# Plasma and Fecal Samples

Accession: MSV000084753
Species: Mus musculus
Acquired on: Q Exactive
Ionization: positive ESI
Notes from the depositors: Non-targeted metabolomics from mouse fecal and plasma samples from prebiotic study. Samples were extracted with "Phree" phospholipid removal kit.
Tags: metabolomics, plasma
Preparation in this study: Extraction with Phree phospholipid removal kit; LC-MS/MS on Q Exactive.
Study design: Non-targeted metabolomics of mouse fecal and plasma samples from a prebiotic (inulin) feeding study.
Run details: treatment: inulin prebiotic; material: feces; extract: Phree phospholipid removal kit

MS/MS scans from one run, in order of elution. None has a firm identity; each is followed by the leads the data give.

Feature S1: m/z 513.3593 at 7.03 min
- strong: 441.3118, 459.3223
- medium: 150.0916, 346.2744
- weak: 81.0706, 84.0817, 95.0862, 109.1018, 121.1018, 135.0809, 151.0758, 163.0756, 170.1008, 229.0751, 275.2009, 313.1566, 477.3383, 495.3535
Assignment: Low-mass fragments fit 150.0916 C9H12NO+, 135.0809 C9H11O+, 109.1018 C8H13+, 95.0862 C7H11+, 84.0817 C5H10N+, 81.0706 C6H9+.

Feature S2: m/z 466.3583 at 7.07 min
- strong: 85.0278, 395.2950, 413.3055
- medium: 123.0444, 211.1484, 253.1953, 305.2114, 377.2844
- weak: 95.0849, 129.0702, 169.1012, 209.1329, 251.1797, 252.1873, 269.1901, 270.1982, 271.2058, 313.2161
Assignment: Low-mass fragments fit 169.1012 C13H13+, 129.0702 C10H9+, 123.0444 C7H7O2+, 85.0278 C4H5O2+.

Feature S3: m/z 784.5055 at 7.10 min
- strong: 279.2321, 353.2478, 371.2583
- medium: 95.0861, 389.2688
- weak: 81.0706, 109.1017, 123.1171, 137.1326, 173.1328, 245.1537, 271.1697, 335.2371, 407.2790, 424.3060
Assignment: Low-mass fragments fit 137.1326 C10H17+, 123.1171 C9H15+, 109.1017 C8H13+, 95.0861 C7H11+, 81.0706 C6H9+.

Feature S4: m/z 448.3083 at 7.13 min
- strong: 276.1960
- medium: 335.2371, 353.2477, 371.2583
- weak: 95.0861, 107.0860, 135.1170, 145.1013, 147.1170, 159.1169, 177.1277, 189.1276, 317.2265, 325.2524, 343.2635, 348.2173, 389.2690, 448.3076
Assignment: Ion formula probably C26H42NO5+. This scan alone may not settle the call. Confidence 0.74.
Annotated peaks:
95.0861 = C7H11+
107.0860 = C8H11+
135.1170 = C10H15+
145.1013 = C11H13+
147.1170 = C11H15+
159.1169 = C12H15+
177.1277 = C12H17O+
189.1276 = C13H17O+
276.1960 = C17H26NO2+ loss of C9H16O3
317.2265 = C24H29+ loss of C2H13NO5
325.2524 = C23H33O+ loss of C3H9NO4
335.2371 = C24H31O+ loss of C2H11NO4
343.2635 = C23H35O2+ loss of C3H7NO3
348.2173 = C20H30NO4+ loss of C6H12O
353.2477 = C24H33O2+ loss of C2H9NO3
371.2583 = C24H35O3+ loss of C2H7NO2
389.2690 = C24H37O4+ loss of C2H5NO
448.3076 = C26H42NO5+ precursor

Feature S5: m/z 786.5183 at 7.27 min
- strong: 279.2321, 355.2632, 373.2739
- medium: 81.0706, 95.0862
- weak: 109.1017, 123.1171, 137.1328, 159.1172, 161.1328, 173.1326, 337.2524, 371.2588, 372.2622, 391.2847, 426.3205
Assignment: Low-mass fragments fit 137.1328 C10H17+, 123.1171 C9H15+, 109.1017 C8H13+, 95.0862 C7H11+, 81.0706 C6H9+.

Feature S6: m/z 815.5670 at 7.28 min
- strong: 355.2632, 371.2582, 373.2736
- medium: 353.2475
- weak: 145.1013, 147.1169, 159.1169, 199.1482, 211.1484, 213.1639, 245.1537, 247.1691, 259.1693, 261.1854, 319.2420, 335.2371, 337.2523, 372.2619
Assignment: Low-mass fragments fit 159.1169 C12H15+, 147.1169 C11H15+.

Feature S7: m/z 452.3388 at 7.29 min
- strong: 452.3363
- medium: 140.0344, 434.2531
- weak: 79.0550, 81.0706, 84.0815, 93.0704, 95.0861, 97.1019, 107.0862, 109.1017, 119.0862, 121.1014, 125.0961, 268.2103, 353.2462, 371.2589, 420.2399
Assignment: Low-mass fragments fit 140.0344 C6H6NO3+, 121.1014 C9H13+, 119.0862 C9H11+, 109.1017 C8H13+, 107.0862 C8H11+, 97.1019 C7H13+, 95.0861 C7H11+, 93.0704 C7H9+, 84.0815 C5H10N+, 81.0706 C6H9+, 79.0550 C6H7+.

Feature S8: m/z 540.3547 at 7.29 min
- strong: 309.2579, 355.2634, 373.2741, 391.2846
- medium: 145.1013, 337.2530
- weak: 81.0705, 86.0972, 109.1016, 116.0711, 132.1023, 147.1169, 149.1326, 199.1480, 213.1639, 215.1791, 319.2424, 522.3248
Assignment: Low-mass fragments fit 149.1326 C11H17+, 145.1013 C11H13+, 132.1023 C6H14NO2+, 116.0711 C5H10NO2+, 86.0972 C5H12N+.

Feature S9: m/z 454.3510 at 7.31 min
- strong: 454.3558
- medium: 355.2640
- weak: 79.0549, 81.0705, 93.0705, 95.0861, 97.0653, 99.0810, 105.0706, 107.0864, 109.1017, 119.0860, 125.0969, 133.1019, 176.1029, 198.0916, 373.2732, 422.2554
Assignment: Low-mass fragments fit 133.1019 C10H13+, 125.0969 C8H13O+, 119.0860 C9H11+, 109.1017 C8H13+, 107.0864 C8H11+, 105.0706 C8H9+, 99.0810 C6H11O+, 97.0653 C6H9O+, 95.0861 C7H11+, 93.0705 C7H9+, 81.0705 C6H9+, 79.0549 C6H7+.

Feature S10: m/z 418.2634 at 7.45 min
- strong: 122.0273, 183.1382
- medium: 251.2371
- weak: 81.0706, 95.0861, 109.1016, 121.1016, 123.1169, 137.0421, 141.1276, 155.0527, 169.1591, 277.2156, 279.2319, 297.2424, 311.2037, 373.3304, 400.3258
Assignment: C21H40NO5S+; most likely C21H39NO5S as [M+H]+. No structure assigned. Confidence 0.88.
Annotated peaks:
81.0706 = C6H9+
95.0861 = C7H11+
109.1016 = C8H13+
121.1016 = C9H13+
122.0273 = C3H8NO2S+
123.1169 = C9H15+
137.0421 = C8H9S+
141.1276 = C9H17O+
155.0527 = C8H11OS+
169.1591 = C11H21O+
183.1382 = C11H19O2+
251.2371 = C17H31O+ loss of C4H9NO4S
277.2156 = C18H29O2+ loss of C3H11NO3S
279.2319 = C18H31O2+ loss of C3H9NO3S
297.2424 = C18H33O3+ loss of C3H7NO2S
311.2037 = C18H31O2S+ loss of C3H9NO3

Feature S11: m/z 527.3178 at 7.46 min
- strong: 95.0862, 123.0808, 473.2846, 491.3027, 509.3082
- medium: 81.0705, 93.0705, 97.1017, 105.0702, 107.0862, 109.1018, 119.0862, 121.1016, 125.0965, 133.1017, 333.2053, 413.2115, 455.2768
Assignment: Precursor loses H2O to 509.3082. Low-mass fragments fit 133.1017 C10H13+, 125.0965 C8H13O+, 123.0808 C8H11O+, 121.1016 C9H13+, 119.0862 C9H11+, 109.1018 C8H13+, 107.0862 C8H11+, 105.0702 C8H9+, 97.1017 C7H13+, 95.0862 C7H11+, 93.0705 C7H9+, 81.0705 C6H9+.

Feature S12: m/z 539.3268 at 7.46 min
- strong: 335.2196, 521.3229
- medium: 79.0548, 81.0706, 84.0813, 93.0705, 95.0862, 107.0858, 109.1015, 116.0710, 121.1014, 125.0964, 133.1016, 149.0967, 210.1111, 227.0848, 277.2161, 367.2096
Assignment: Low-mass fragments fit 149.0967 C10H13O+, 133.1016 C10H13+, 125.0964 C8H13O+, 121.1014 C9H13+, 116.0710 C5H10NO2+, 109.1015 C8H13+, 107.0858 C8H11+, 95.0862 C7H11+, 93.0705 C7H9+, 84.0813 C5H10N+, 81.0706 C6H9+, 79.0548 C6H7+.

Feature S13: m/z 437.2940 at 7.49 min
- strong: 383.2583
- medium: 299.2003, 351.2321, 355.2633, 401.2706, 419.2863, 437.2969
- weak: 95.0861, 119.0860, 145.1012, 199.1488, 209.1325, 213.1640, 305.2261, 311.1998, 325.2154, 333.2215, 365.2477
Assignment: Low-mass fragments fit 145.1012 C11H13+, 119.0860 C9H11+, 95.0861 C7H11+.

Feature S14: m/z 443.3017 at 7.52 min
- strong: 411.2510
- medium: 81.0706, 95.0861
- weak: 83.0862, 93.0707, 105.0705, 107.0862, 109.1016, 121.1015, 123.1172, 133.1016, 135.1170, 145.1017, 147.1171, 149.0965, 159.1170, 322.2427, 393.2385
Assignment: Low-mass fragments fit 159.1170 C12H15+, 149.0965 C10H13O+, 147.1171 C11H15+, 145.1017 C11H13+, 135.1170 C10H15+, 133.1016 C10H13+, 123.1172 C9H15+, 121.1015 C9H13+, 109.1016 C8H13+, 107.0862 C8H11+, 105.0705 C8H9+, 95.0861 C7H11+, 93.0707 C7H9+, 83.0862 C6H11+, 81.0706 C6H9+. Formula candidates: C25H39N4O3+ (88% of fragment height).

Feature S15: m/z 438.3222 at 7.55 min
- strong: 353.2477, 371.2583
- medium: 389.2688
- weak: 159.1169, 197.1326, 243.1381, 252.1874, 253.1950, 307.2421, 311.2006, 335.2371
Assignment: Ion formula probably C25H44NO5+. The call may need more than this one scan. Confidence 0.67.
Annotated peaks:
159.1169 = C12H15+
197.1326 = C15H17+
307.2421 = C23H31+ loss of C2H13NO5
335.2371 = C24H31O+ loss of CH13NO4
353.2477 = C24H33O2+ loss of CH11NO3
371.2583 = C24H35O3+ loss of CH9NO2
389.2688 = C24H37O4+ loss of CH7NO

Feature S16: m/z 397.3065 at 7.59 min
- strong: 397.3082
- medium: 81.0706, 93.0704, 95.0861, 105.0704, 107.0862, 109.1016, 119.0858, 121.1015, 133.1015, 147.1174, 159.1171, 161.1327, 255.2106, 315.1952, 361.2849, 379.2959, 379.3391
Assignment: Precursor loses H2O to 379.2959, 2 H2O to 361.2849. Low-mass fragments fit 161.1327 C12H17+, 159.1171 C12H15+, 147.1174 C11H15+, 133.1015 C10H13+, 121.1015 C9H13+, 119.0858 C9H11+, 109.1016 C8H13+, 107.0862 C8H11+, 105.0704 C8H9+, 95.0861 C7H11+, 93.0704 C7H9+, 81.0706 C6H9+.

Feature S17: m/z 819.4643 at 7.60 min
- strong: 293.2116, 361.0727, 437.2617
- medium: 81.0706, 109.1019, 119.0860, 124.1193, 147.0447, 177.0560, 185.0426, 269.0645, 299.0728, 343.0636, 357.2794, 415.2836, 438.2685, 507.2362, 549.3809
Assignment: Low-mass fragments fit 119.0860 C9H11+, 109.1019 C8H13+, 81.0706 C6H9+.

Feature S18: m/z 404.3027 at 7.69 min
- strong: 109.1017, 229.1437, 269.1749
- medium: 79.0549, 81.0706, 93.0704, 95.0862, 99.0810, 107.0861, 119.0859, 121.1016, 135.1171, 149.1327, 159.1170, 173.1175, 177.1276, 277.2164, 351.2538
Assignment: C21H42NO6+; most likely C21H38O6 as [M+NH4]+. No structure assigned. This scan alone may not settle the call. Confidence 0.82.
Annotated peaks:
79.0549 = C6H7+
81.0706 = C6H9+
93.0704 = C7H9+
95.0862 = C7H11+
99.0810 = C6H11O+
107.0861 = C8H11+
109.1017 = C8H13+
119.0859 = C9H11+
121.1016 = C9H13+
135.1171 = C10H15+
149.1327 = C11H17+
159.1170 = C12H15+
173.1175 = C9H17O3+
177.1276 = C12H17O+
229.1437 = C12H21O4+ loss of C9H21NO2
277.2164 = C18H29O2+ loss of C3H13NO4
351.2538 = C21H35O4+ loss of 2 H2O + NH3

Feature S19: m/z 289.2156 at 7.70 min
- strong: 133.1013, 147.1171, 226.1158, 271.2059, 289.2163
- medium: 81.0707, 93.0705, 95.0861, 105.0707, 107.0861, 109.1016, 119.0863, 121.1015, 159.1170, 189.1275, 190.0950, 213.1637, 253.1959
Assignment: Ion formula C19H29O2+; adduct and structure open. Confidence 1.00.
Candidates, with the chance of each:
Dehydroepiandrosterone, CC12CCC3C(CC=C4CC(O)CCC43C)C1CCC2=O as [M+H]+ (16%)
CC12CC(=O)C3C(CCC4CCCCC43C)C1CCC2=O as [M+H]+ (6%)
CC12CC(O)C3C(CCC4CC(O)CCC43C)C1CCC2=O as [M+H-H2O]+ (5%)
3beta,7alpha-dihydroxy-5alpha-androstan-17-one, CC12CCC3C(C(O)CC4CC(O)CCC43C)C1CCC2=O as [M+H-H2O]+ (5%)
Oxandrolone, CC12COC(=O)CC1CCC1C2CCC2(C)C1CCC2(C)O as [M+H-H2O]+ (4%)
other (64%)
Annotated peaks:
81.0707 = C6H9+
93.0705 = C7H9+ loss of C12H20O2
95.0861 = C7H11+ loss of C12H18O2
105.0707 = C8H9+ loss of C11H20O2
107.0861 = C8H11+ loss of C11H18O2
109.1016 = C8H13+ loss of C11H16O2
119.0863 = C9H11+ loss of C10H18O2
121.1015 = C9H13+ loss of C10H16O2
133.1013 = C10H13+ loss of C9H16O2
147.1171 = C11H15+ loss of C8H14O2
159.1170 = C12H15+ loss of C7H14O2
189.1275 = C13H17O+ loss of C6H12O
213.1637 = C16H21+ loss of C3H8O2
253.1959 = C19H25+ loss of 2 H2O
271.2059 = C19H27O+ loss of H2O
289.2163 = C19H29O2+ precursor

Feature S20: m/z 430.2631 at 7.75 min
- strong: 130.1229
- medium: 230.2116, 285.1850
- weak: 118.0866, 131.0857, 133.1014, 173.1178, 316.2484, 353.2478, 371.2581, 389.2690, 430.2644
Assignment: Ion formula probably C22H40NO5S+. Confidence 0.52.
Annotated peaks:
118.0866 = C5H12NO2+
130.1229 = C7H16NO+
131.0857 = C10H11+
133.1014 = C10H13+
173.1178 = C9H17O3+
230.2116 = C13H28NO2+
285.1850 = C19H25O2+ loss of C3H15NO3S
316.2484 = C17H34NO4+ loss of C5H6OS
430.2644 = C22H40NO5S+ precursor

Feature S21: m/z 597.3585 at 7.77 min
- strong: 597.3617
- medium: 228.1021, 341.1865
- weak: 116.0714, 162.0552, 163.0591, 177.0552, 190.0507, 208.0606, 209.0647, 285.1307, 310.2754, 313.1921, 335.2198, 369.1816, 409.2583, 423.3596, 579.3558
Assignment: Low-mass fragments fit 116.0714 C5H10NO2+.

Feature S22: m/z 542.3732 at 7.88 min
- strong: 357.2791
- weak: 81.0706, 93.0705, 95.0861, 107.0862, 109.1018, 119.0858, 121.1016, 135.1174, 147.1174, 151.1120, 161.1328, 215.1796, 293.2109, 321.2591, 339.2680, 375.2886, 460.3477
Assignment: Low-mass fragments fit 161.1328 C12H17+, 151.1120 C10H15O+, 147.1174 C11H15+, 135.1174 C10H15+, 121.1016 C9H13+, 119.0858 C9H11+, 109.1018 C8H13+, 107.0862 C8H11+, 95.0861 C7H11+, 93.0705 C7H9+, 81.0706 C6H9+.

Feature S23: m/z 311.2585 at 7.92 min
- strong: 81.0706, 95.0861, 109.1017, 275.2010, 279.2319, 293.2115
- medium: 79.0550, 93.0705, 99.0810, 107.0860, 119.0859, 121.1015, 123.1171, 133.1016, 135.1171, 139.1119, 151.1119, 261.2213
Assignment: Ion formula C19H35O3+; adduct and structure open. Confidence 1.00.
Annotated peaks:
79.0550 = C6H7+
81.0706 = C6H9+
93.0705 = C7H9+
95.0861 = C7H11+
99.0810 = C6H11O+
107.0860 = C8H11+
109.1017 = C8H13+
119.0859 = C9H11+ loss of C10H24O3
121.1015 = C9H13+ loss of C10H22O3
123.1171 = C9H15+ loss of C10H20O3
133.1016 = C10H13+ loss of C9H22O3
135.1171 = C10H15+ loss of C9H20O3
139.1119 = C9H15O+ loss of C10H20O2
151.1119 = C10H15O+ loss of C9H20O2
261.2213 = C18H29O+ loss of CH6O2
279.2319 = C18H31O2+ loss of CH4O

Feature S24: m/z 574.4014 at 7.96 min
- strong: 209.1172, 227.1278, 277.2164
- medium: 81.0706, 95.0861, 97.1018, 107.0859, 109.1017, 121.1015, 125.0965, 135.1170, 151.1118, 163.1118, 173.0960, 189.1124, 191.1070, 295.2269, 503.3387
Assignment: Low-mass fragments fit 135.1170 C10H15+, 125.0965 C8H13O+, 121.1015 C9H13+, 109.1017 C8H13+, 107.0859 C8H11+, 97.1018 C7H13+, 95.0861 C7H11+, 81.0706 C6H9+. Formula candidates: C34H57NO4P+ (95% of fragment height).

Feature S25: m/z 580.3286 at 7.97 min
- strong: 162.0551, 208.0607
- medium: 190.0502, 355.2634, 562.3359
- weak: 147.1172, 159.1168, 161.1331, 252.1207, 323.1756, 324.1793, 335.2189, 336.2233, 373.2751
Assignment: Low-mass fragments fit 159.1168 C12H15+. Formula candidates: C29H51NNaO7S+ (90% of fragment height).
